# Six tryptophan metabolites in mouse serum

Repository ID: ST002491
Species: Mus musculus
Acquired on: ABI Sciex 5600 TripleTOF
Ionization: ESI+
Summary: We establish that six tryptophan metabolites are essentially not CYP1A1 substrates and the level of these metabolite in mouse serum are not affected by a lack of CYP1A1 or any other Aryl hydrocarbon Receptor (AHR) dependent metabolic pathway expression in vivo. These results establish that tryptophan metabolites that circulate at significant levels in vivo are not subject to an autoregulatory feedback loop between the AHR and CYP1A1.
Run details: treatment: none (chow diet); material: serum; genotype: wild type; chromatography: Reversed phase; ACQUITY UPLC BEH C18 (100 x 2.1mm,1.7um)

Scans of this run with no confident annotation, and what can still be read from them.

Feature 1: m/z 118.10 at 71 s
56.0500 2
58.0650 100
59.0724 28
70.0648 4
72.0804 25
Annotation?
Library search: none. No confident formula.

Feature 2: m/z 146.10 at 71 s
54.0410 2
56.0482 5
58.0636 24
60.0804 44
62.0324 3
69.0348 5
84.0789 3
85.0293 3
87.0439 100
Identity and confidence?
Reads as inorganic or metal-containing ion. A better scan would help confirm this. (p = 0.78)

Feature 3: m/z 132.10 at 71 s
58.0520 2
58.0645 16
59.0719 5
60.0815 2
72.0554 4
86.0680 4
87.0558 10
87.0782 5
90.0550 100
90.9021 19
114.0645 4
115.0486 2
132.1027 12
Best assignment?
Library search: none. No confident formula. By mass alone: 90.0550 C3H8NO2+. The spectrum may be mixed.

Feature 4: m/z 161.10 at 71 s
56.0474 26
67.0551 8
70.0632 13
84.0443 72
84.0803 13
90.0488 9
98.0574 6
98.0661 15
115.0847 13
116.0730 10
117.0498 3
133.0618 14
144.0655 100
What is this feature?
Reads as inorganic or metal-containing ion. A better scan would help confirm this. (p = 0.78)

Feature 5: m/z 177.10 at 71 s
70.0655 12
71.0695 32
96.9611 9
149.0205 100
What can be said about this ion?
Reads as inorganic or metal-containing ion. A better scan would help confirm this. (p = 0.78)

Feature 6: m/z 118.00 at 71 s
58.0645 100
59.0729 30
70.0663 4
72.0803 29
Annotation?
Reads as inorganic or metal-containing ion. A better scan would help confirm this. (p = 0.78)

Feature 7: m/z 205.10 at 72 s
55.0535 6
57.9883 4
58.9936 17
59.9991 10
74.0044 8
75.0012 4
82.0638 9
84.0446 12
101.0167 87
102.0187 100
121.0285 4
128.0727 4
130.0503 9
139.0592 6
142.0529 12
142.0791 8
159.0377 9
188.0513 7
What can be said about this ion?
Reads as inorganic or metal-containing ion. A better scan would help confirm this. (p = 0.78)

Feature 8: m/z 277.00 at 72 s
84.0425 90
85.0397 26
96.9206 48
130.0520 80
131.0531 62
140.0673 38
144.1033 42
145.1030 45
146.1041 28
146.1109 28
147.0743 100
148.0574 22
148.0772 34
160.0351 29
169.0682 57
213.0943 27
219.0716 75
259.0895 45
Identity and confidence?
Reads as inorganic or metal-containing ion. A better scan would help confirm this. (p = 0.78)

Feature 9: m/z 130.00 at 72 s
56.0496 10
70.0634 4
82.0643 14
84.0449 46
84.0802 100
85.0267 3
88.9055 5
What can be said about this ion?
Reads as inorganic or metal-containing ion. A better scan would help confirm this. (p = 0.78)

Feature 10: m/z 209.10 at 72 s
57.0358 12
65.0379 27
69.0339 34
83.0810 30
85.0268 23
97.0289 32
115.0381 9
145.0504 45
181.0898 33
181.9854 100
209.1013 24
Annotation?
Reads as inorganic or metal-containing ion. A better scan would help confirm this. (p = 0.78)

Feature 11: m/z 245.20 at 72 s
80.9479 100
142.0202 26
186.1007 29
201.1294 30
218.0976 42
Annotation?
Reads as inorganic or metal-containing ion. A better scan would help confirm this. (p = 0.78)

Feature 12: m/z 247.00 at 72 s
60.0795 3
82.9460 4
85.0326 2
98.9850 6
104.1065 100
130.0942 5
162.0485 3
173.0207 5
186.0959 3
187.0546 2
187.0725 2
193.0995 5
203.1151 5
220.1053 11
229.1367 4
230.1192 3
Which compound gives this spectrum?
Reads as inorganic or metal-containing ion. A better scan would help confirm this. (p = 0.78)

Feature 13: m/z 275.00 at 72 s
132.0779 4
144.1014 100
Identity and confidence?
Reads as inorganic or metal-containing ion. A better scan would help confirm this. (p = 0.78)

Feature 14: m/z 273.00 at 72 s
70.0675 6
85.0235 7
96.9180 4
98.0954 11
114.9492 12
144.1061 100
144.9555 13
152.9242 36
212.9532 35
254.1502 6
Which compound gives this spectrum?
Reads as inorganic or metal-containing ion. A better scan would help confirm this. (p = 0.78)

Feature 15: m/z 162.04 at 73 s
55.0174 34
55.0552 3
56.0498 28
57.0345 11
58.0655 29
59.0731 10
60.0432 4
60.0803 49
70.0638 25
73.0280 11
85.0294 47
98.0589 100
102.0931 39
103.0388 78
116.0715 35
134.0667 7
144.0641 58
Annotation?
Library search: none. No confident formula. By mass alone: 103.0388 C4H7O3+, 73.0280 C3H5O2+, 58.0655 C3H8N+, 56.0498 C3H6N+, 55.0174 C3H3O+.
